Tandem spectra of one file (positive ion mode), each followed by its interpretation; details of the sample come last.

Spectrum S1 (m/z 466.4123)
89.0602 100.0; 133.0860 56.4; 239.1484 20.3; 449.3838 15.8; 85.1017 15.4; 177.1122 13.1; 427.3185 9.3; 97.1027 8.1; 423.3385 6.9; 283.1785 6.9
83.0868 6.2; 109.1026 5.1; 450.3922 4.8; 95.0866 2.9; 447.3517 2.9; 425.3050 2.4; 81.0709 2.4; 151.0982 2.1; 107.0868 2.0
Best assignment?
Tentatively CCCCCCCCCCCCCCCOCCOCCOCCOCCOCCO or a related isomer (C25H52O6, [M+NH4]+). Likely class: Organooxygen compounds. Eluted at 5.8 min.
Annotated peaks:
  85.1017: C6H13+
  239.1484: C10H23O6+
  449.3838: C25H53O6+ (loss of NH3)
Possible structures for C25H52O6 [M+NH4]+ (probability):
  CCCCCCCCCCCCCCCOCCOCCOCCOCCOCCO, p=53%
  other, p=47%

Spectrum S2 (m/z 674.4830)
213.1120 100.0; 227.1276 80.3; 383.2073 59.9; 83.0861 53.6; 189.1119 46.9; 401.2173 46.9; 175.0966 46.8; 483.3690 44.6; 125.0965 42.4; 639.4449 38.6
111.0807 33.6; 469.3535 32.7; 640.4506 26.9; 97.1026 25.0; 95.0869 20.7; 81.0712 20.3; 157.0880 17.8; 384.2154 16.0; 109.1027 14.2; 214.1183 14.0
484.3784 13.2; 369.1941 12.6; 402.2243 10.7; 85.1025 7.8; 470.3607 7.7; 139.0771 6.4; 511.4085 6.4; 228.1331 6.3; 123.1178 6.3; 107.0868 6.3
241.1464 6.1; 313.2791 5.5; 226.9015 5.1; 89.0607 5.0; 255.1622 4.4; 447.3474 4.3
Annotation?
Ion formula probably C36H68NO10+. Eluted at 5.9 min.
Annotated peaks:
  83.0861: C6H11+
  107.0868: C8H11+
  111.0807: C7H11O+
  123.1178: C9H15+
  125.0965: C8H13O+
  157.0880: C11H11N+•
  175.0966: C8H15O4+
  189.1119: C9H17O4+
  213.1120: C11H17O4+
  227.1276: C12H19O4+
  369.1941: C22H27NO4+•
  384.2154: C20H32O7+•
  401.2173: C20H33O8+
  402.2243: C20H34O8+•
  469.3535: C27H49O6+
  483.3690: C28H51O6+

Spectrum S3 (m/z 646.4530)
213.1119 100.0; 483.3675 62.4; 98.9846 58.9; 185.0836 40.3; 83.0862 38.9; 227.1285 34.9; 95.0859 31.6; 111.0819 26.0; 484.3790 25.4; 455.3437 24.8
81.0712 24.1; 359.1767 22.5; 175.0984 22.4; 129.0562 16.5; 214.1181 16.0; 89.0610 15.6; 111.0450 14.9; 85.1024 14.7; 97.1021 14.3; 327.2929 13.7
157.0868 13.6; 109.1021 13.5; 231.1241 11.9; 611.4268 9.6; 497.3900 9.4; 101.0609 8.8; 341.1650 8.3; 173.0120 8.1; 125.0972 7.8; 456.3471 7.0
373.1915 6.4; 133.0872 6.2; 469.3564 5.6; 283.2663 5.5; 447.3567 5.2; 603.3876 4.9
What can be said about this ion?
The ion is C34H64NO10+. Likely class: Glycerolipids. A better scan would help confirm this. Eluted at 5.8 min.
Annotated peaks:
  83.0862: C6H11+
  95.0859: C7H11+
  97.1021: C7H13+
  101.0609: C5H9O2+
  109.1021: C8H13+
  111.0450: C6H7O2+
  125.0972: C8H13O+
  157.0868: C8H13O3+
  185.0836: C12H11NO+•
  213.1119: C11H17O4+
  227.1285: C12H19O4+
  231.1241: C11H19O5+
  327.2929: C23H37N+•
  483.3675: C28H51O6+
  484.3790: C31H50NO3+

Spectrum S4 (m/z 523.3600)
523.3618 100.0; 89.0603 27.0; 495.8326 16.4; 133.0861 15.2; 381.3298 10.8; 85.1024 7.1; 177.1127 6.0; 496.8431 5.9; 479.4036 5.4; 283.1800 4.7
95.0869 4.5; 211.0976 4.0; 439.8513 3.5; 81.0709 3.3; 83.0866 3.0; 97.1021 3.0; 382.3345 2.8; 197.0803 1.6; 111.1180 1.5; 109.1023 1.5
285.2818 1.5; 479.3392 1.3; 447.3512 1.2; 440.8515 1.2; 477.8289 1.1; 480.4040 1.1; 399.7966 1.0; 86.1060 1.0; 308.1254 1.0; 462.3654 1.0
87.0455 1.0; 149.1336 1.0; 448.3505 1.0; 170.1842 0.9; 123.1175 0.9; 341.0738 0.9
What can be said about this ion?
Ion formula probably C28H52NaO7+. Eluted at 5.8 min.
Annotated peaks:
  81.0709: C6H9+
  83.0866: C6H11+
  97.1021: C7H13+
  109.1023: C8H13+
  111.1180: C8H15+
  197.0803: C10H13O4+
  211.0976: C11H15O4+
  523.3618: C28H52NaO7+ (precursor)

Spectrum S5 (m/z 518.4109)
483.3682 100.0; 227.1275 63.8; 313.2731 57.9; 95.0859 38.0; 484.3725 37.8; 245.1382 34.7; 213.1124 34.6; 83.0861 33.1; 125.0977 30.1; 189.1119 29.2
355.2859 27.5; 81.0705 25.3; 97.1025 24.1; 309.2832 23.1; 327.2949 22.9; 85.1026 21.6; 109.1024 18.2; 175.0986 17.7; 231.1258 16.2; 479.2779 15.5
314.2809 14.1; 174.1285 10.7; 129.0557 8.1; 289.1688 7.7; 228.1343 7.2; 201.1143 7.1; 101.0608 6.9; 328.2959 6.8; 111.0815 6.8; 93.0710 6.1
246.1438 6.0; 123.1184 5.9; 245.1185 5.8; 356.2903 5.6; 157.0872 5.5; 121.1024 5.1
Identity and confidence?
Low-mass fragments fit 174.1285 C12H16N+, 95.0859 C7H11+, 83.0861 C6H11+, 81.0705 C6H9+. Eluted at 5.8 min.

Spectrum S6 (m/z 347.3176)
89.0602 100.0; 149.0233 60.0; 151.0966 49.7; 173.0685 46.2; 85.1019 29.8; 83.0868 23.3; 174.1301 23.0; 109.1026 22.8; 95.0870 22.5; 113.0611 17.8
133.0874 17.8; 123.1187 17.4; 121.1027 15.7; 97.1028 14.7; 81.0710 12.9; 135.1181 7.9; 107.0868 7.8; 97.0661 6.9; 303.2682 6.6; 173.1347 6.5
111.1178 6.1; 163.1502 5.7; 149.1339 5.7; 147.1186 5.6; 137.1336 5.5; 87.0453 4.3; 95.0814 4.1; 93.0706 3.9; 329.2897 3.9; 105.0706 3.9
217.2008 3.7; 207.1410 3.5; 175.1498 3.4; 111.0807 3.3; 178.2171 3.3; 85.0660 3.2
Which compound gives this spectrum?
Low-mass fragments fit 137.1336 C10H17+, 111.1178 C8H15+, 89.0602 C4H9O2+, 85.1019 C6H13+. Eluted at 5.8 min.

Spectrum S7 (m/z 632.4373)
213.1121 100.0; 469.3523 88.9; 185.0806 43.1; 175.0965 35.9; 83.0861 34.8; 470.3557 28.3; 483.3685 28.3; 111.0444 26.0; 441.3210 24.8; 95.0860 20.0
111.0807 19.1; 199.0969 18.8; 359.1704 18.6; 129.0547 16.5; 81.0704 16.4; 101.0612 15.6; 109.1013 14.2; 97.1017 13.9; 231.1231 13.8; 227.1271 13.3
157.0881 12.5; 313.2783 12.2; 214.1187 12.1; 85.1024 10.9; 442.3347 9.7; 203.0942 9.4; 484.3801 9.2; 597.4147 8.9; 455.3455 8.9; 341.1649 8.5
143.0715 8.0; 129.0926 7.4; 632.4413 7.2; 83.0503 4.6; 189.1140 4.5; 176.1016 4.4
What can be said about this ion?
Ion formula probably C33H62NO10+. Eluted at 5.8 min.
Annotated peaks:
  81.0704: C6H9+
  83.0503: C5H7O+
  83.0861: C6H11+
  85.1024: C6H13+
  95.0860: C7H11+
  97.1017: C7H13+
  109.1013: C8H13+
  111.0444: C6H7O2+
  111.0807: C7H11O+
  129.0547: C6H9O3+
  143.0715: C7H11O3+
  157.0881: C11H11N+•
  175.0965: C8H15O4+
  185.0806: C9H13O4+
  199.0969: C10H15O4+
  213.1121: C11H17O4+
  231.1231: C11H19O5+
  313.2783: C22H35N+•
  359.1704: C17H27O8+
  441.3210: C25H45O6+
  469.3523: C27H49O6+
  483.3685: C28H51O6+
  484.3801: C31H50NO3+
  632.4413: C33H62NO10+ (precursor)

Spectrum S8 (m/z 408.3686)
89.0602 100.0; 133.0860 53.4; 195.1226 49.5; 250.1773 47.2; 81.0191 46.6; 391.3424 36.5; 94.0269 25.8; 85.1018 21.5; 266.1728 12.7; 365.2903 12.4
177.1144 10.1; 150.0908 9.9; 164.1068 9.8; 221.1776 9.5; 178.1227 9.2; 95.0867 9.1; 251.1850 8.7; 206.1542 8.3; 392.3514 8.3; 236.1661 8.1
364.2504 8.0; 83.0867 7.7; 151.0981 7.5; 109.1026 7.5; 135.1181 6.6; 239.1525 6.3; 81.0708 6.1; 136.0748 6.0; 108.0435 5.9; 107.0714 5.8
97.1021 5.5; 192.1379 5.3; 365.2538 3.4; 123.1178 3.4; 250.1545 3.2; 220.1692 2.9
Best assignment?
Ion formula probably C22H50NO5+. Eluted at 5.8 min.
Annotated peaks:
  81.0191: CH5O4+
  81.0708: C6H9+
  85.1018: C6H13+
  95.0867: C7H11+
  97.1021: C7H13+
  107.0714: C4H11O3+
  195.1226: C8H19O5+
  251.1850: C12H27O5+
  391.3424: C22H47O5+ (loss of NH3)
Possible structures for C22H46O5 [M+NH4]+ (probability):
  2-[2-[2-(2-tetradecoxyethoxy)ethoxy]ethoxy]ethanol, CCCCCCCCCCCCCCOCCOCCOCCOCCO, p=31%
  other, p=69%

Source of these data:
Instrument: Q Exactive
Run type: blank
Data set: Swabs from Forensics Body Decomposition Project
Keywords: Corpse, Swab, Decomposition
